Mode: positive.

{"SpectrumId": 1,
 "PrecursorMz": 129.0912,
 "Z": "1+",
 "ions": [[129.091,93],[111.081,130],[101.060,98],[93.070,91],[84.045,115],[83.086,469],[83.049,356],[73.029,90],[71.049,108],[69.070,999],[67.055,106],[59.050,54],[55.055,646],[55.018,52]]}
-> Ion C7H13O2+, likely [M+H]+ of C7H12O2; structure open. Retention time: 29 s.
Assigned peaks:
129.091: precursor
111.081: C7H11O+ (H2O lost)
101.060: C5H9O2+ (C2H4 lost)
93.070: C7H9+ (2 H2O lost)
83.086: C6H11+ (CH2O2 lost)
83.049: C5H7O+ (C2H6O lost)
73.029: C3H5O2+ (C4H8 lost)
71.049: C4H7O+ (C3H6O lost)
69.070: C5H9+ (C2H4O2 lost)
67.055: C5H7+ (C2H6O2 lost)
59.050: C3H7O+ (C4H6O lost)
55.055: C4H7+ (C3H6O2 lost)
55.018: C3H3O+ (C4H10O lost)

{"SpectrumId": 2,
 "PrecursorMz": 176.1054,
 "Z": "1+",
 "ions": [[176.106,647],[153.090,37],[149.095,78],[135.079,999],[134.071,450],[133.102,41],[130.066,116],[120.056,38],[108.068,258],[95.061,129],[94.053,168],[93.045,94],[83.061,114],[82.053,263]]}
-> Best ion formula, uncertain: C9H15NNaO+. This ion alone may not settle the call. Retention time: 29 s.

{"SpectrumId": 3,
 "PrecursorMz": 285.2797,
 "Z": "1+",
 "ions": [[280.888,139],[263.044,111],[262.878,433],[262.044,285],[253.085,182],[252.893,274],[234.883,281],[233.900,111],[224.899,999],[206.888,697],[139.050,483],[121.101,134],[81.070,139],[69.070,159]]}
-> The ion is C18H37O2+. A better scan would help confirm this. Much of the strong signal is not assigned to this ion. Retention time: 32 s.

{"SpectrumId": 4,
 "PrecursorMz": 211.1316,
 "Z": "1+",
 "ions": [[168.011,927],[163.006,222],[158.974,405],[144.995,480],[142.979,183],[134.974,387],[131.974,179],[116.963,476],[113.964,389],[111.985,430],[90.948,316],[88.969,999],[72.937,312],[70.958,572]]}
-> Best ion formula, uncertain: C12H19O3+. A better scan would help confirm this. Much of the strong signal is not assigned to this ion. Retention time: 32 s.

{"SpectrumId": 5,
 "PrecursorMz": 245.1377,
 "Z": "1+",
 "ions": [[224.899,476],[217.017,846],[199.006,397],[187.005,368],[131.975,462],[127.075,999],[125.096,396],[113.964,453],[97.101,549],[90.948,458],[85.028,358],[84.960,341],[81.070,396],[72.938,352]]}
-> Best ion formula, uncertain: C12H21O5+. This ion alone may not settle the call. Retention time: 32 s.
Assigned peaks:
127.075: C7H11O2+ (C5H10O3 lost)
97.101: C7H13+ (C5H8O5 lost)
85.028: C4H5O2+ (C8H16O3 lost)
81.070: C6H9+ (C6H12O5 lost)

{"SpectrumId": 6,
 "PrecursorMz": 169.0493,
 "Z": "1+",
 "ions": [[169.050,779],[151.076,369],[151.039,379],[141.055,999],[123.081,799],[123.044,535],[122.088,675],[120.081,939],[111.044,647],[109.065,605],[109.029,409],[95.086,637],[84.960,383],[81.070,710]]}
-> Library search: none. No formula scored well. Precursor loses H2O to 151.039, CO to 141.055, CH2O2 to 123.044, C2H4O2 to 109.029. By mass alone: 123.044 C7H7O2+, 111.044 C6H7O2+, 81.070 C6H9+. Retention time: 33 s.

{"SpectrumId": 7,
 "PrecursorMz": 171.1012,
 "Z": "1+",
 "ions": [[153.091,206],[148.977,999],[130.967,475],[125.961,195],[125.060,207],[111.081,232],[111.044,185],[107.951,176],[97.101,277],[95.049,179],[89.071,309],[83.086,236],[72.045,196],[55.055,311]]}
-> The ion is C9H15O3+. Retention time: 33 s.
Assigned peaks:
153.091: C9H13O2+ (H2O lost)
125.060: C7H9O2+ (C2H6O lost)
111.081: C7H11O+ (C2H4O2 lost)
111.044: C6H7O2+ (C3H8O lost)
97.101: C7H13+ (C2H2O3 lost)
95.049: C6H7O+ (C3H8O2 lost)
83.086: C6H11+ (C3H4O3 lost)
55.055: C4H7+ (C5H8O3 lost)

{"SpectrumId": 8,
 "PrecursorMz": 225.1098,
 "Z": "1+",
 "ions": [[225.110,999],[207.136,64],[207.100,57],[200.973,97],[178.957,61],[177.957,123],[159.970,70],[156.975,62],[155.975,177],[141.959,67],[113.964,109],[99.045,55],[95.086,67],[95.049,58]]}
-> Best ion formula, uncertain: C10H18NaO4+. A better scan would help confirm this. Retention time: 34 s.

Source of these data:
Organism or sample type: Homo sapiens
Instrument: Q Exactive
Preparation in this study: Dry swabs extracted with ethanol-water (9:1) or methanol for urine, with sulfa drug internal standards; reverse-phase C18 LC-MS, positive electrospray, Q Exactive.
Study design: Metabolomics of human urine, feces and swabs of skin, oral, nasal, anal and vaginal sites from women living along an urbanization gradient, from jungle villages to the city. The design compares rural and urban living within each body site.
Method: C18 positive ESI, Q Exactive
Clinical group: healthy
Extract: ethanol-water (9:1)
Material: anal region
Title: Amerindians UrbanizationGradient
Tags: feces, urine, skin, urban
